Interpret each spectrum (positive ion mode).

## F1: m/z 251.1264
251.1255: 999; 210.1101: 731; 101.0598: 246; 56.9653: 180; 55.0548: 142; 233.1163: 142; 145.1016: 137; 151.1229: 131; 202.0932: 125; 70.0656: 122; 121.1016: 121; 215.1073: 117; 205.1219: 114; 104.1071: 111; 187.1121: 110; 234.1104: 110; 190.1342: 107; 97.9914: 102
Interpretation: Precursor loses H2O to 233.1163, CH2O2 to 205.1219. Low-mass fragments fit 145.1016 C11H13+, 104.1071 C5H14NO+, 70.0656 C4H8N+, 55.0548 C4H7+. Often a marker: 104.1071 (choline), 70.0656 (proline immonium); isomers are possible. Formula: undetermined. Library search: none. Observed at 2.2 min.

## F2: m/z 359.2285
200.1394: 999 "C9H18N3O2+ loss of C7H13NO3"; 86.0966: 964 "C5H12N+"; 228.1344: 276 "C10H18N3O3+ loss of C6H13NO2"; 70.0655: 216 "C4H8N+"; 183.1128: 196 "C9H15N2O2+ loss of C7H16N2O3"; 155.1180: 189 "C8H15N2O+"; 103.0754: 132 "C5H11O2+"; 141.1022: 128 "C7H13N2O+"; 89.0599: 112 "C4H9O2+"; 201.1425: 101; 59.0496: 99 "C3H7O+"; 132.1018: 90 "C6H14NO2+"; 213.1225: 84 "C10H17N2O3+ loss of C6H14N2O2"; 120.0807: 64 "C8H10N+"; 126.0914: 57 "C7H12NO+"; 229.1182: 54 "C10H17N2O4+ loss of C6H14N2O"; 246.1437: 52 "C10H20N3O4+ loss of C6H11NO"; 133.0858: 52 "C6H13O3+"
Interpretation: Tentatively Asn-Leu-Ile, CCC(C)C(NC(=O)C(CC(C)C)NC(=O)C(N)CC(N)=O)C(=O)O or a related isomer (C16H30N4O5, [M+H]+). Likely class: Polypeptides. Observed at 2.2 min.

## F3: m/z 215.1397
154.1227: 999 "C9H16NO+ loss of CH3NO2"; 172.1332: 423 "C9H18NO2+ loss of HNCO"; 109.1012: 201 "C8H13+ loss of C2H6N2O3"; 137.0961: 193 "C9H13O+ loss of CH6N2O2"; 56.0500: 109 "C3H6N+ loss of C7H13NO3"; 155.1263: 99; 69.0702: 62 "C5H9+ loss of C5H10N2O3"; 67.0546: 57 "C5H7+ loss of C5H12N2O3"; 173.1366: 54; 119.0855: 42 "C9H11+ loss of CH8N2O3"; 95.0855: 37; 197.1287: 36; 136.1120: 32; 111.1169: 26; 93.0700: 22; 170.1173: 21; 91.0542: 20; 110.1046: 20
Interpretation: [M+H]+ of C10H18N2O3, probably Dethiobiotin, CC1NC(=O)NC1CCCCCC(=O)O. Observed at 2.2 min.
Possible structures for C10H18N2O3 [M+H]+ (probability): Dethiobiotin, CC1NC(=O)NC1CCCCCC(=O)O: 78%; something else: 22%

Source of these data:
Sample origin: Rattus norvegicus
Mass spectrometer: Q Exactive
Sample metadata: material: feces
Data set: ONR RatStudy
Keywords: Sleep Deprivation
Accession: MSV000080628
